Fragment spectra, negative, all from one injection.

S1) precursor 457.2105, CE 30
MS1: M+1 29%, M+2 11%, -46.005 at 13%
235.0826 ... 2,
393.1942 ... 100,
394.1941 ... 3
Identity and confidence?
Mass differences fit CH2O2 + H2O to 393.1942. Candidate ion formulas, none certain: C21H34N2O7P-, score 0.16; C19H37O10S-, score 0.16. It comes off at 351 s.

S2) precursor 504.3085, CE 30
71.0137 ... 6 <C3H3O2->,
75.0085 ... 8 <C2H3O3->,
99.0086 ... 10 <C4H3O3->,
113.0242 ... 22 <C5H5O3->,
249.0611 ... 36,
255.2325 ... 100 <C16H31O2->,
267.0720 ... 10,
277.2167 ... 33 <C18H29O2->,
307.2642 ... 14 <C20H35O2->,
308.2667 ... 26
Annotation?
A weak lead: LPE 20:2, C25H48NO7P, [M-H]-. This scan alone may not settle the call. Estimated probability 0.55. It comes off at 355 s.

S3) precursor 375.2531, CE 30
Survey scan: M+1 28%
96.9600 ... 13,
136.0531 ... 1,
149.0602 ... 14 <C9H9O2->,
225.1851 ... 3 <C14H25O2->,
295.2291 ... 2,
306.7473 ... 1,
331.2644 ... 1 <C22H35O2->,
375.2527 ... 100 <precursor>
What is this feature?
Tentative composition C23H35O4-. Estimated probability 0.74. It comes off at 358 s.
Candidates for C23H36O4 [M-H]-, with the chance of each: 27% 9'-Carboxy-gamma-chromanol, Cc1c(O)cc2c(c1C)OC(C)(CCCC(C)CCCC(C)C(=O)O)CC2; 73% other

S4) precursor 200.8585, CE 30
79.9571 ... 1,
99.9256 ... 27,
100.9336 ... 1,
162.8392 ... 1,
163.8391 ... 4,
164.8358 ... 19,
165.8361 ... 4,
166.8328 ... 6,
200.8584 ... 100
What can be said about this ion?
Likely inorganic or metal-containing ion. Estimated probability 0.80. It comes off at 359 s.

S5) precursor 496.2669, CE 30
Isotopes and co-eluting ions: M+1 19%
78.9590 ... 12 <O3P->,
152.9955 ... 100 <C3H6O5P->,
171.0061 ... 4 <C3H8O6P->,
270.2515 ... 2,
409.2347 ... 48 <C19H38O7P->
Annotation?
Probably LPS 16:0, C22H44NO9P, as [M-H]-. Estimated probability 0.86. It comes off at 360 s.

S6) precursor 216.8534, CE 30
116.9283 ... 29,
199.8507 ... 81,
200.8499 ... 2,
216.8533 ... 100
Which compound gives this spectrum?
Likely inorganic or metal-containing ion. Estimated probability 0.80. It comes off at 360 s.

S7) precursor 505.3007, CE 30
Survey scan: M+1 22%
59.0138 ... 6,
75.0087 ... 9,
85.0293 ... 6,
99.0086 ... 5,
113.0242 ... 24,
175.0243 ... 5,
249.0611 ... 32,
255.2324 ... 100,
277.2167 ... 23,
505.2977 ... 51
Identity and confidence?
Unknown. It comes off at 361 s.

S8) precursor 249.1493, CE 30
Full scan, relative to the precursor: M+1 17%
142.9267 ... 1,
205.1599 ... 4 <C14H21O->,
205.8964 ... 1,
249.1490 ... 100 <precursor>
Best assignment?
Likely formula C15H22O3 ([M-H]-, ion C15H21O3-). Estimated probability 0.82. It comes off at 367 s.
Candidates for C15H22O3 [M-H]-, with the chance of each: 14% 3,5-Di-Tert-Butyl-4-Hydroxybenzoic Acid, CC(C)(C)c1cc(C(=O)O)cc(C(C)(C)C)c1O; 86% other

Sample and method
Species: Mus musculus
Mass spectrometer: Thermo Orbitrap Exploris 120
Dose: 0 mg/kg
Material: ileal contents
Time: 8 weeks
Strain: C57BL/6J
Treatment: saline control (gavage)
Extract: 80% methanol-water
Study: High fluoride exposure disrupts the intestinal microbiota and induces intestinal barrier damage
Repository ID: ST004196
